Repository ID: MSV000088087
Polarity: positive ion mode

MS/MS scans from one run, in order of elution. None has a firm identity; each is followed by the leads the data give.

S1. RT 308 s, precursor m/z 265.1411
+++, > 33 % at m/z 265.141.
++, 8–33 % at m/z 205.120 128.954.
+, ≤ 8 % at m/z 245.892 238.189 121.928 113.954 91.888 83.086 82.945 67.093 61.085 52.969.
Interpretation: Mass differences fit C2H4O2 to 205.120. Fragments with one fitting formula: 83.086 C6H11+.

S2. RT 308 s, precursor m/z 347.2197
+++, > 33 % at m/z 347.219 [C19H32NaO4+ precursor].
++, 8–33 % at m/z 331.263 80.948.
+, ≤ 8 % at m/z 303.269 169.086 [C9H13O3+] 163.111 [C11H15O+] 147.080 [C10H11O+] 135.117 [C10H15+] 121.102 [C9H13+] 119.086 [C9H11+] 97.065 [C6H9O+] 95.086 [C7H11+] 91.888 91.054 [C7H7+] 90.977 85.028 [C4H5O2+] 81.070 [C6H9+] 71.086 [C5H11+] 69.070 [C5H9+] 67.055 [C5H7+] 64.978 57.034 [C3H5O+].
Interpretation: Ion formula probably C19H32NaO4+. Another ion of the same compound would help confirm this.

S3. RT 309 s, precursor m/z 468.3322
+++, > 33 % at m/z 190.071 [C7H12NO5+] 126.055 [C6H8NO2+].
++, 8–33 % at m/z 191.075 172.061 [C7H10NO4+] 144.066 [C6H10NO3+] 98.060 [C5H8NO+].
+, ≤ 8 % at m/z 468.332 [C26H46NO6+ precursor] 297.243 173.064 145.069 130.050 127.059 102.055 86.060 85.029 84.045 70.065 60.045.
Interpretation: Ion formula probably C26H46NO6+. Another ion of the same compound would help confirm this.

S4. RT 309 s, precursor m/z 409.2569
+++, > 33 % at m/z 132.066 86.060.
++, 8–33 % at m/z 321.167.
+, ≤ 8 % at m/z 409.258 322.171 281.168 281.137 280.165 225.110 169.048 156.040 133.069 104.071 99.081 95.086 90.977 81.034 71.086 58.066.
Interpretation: The ion is C21H38NaO6+. Another ion of the same compound would help confirm this. Much of the strong signal is not assigned to this ion.

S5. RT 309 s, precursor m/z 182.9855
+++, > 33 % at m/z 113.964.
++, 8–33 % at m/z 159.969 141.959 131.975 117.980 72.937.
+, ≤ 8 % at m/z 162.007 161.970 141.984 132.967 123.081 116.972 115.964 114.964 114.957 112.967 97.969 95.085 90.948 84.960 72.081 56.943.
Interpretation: Likely inorganic or metal-containing ion.

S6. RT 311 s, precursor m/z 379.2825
+++, > 33 % at m/z 379.282 [C21H40NaO4+ precursor].
++, 8–33 % at m/z 262.253 121.102 [C9H13+] 95.086 [C7H11+] 90.977 81.070 [C6H9+] 67.055 [C5H7+].
+, ≤ 8 % at m/z 158.964 147.117 [C11H15+] 145.101 [C11H13+] 137.133 [C10H17+] 135.117 [C10H15+] 133.102 [C10H13+] 119.086 [C9H11+] 109.101 [C8H13+] 107.967 107.086 [C8H11+] 106.951 93.070 [C7H9+] 91.888 69.070 [C5H9+] 69.034 [C4H5O+].
Interpretation: Probably MG 18:1, C21H40O4, as [M+Na]+. Another ion of the same compound would help confirm this.

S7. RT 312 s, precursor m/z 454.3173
+++, > 33 % at m/z 176.056 [C6H10NO5+] 116.034.
++, 8–33 % at m/z 313.274 [C19H37O3+] 176.030 158.045 [C6H8NO4+] 155.011 130.050 88.039.
+, ≤ 8 % at m/z 314.277 282.279 177.059 136.062 117.038 109.102 98.984 95.086 81.070 71.086 70.029 62.982 62.061 57.070.
Interpretation: Ion formula probably C25H44NO6+. This scan alone may not settle the call.

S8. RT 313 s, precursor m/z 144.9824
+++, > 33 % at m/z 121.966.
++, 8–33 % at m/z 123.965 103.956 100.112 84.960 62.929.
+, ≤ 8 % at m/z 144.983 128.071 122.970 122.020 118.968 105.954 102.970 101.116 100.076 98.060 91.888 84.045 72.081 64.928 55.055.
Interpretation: Likely inorganic or metal-containing ion.
